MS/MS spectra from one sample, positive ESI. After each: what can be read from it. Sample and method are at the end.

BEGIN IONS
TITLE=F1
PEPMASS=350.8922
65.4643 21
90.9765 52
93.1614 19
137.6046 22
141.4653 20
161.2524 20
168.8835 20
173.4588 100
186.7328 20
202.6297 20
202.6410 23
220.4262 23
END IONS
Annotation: Likely inorganic or metal-containing ion. This scan alone may not settle the call. Estimated probability 0.78. It comes off at 13.9 min. Collision energy 35.

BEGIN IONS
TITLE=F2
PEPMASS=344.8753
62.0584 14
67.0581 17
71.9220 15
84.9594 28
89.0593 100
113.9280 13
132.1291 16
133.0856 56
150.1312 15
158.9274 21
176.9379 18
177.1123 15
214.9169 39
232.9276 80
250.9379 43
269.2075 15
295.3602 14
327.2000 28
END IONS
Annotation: Likely inorganic or metal-containing ion. Estimated probability 0.80. The spectrum may be mixed. It comes off at 13.9 min. Collision energy 35.

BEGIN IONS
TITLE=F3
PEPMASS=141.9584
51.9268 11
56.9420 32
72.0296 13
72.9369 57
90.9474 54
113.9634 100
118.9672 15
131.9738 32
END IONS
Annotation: Likely inorganic or metal-containing ion. Estimated probability 0.80. It comes off at 13.9 min. Collision energy 35.

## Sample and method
Acquired on: Obitrap ID-X Tribrid
Study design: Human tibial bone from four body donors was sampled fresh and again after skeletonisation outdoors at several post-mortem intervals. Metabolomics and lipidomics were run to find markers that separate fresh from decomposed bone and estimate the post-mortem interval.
This injection: run type: pooled QC; method: HILIC, positive ESI, metabolomics; material: Bone
Title: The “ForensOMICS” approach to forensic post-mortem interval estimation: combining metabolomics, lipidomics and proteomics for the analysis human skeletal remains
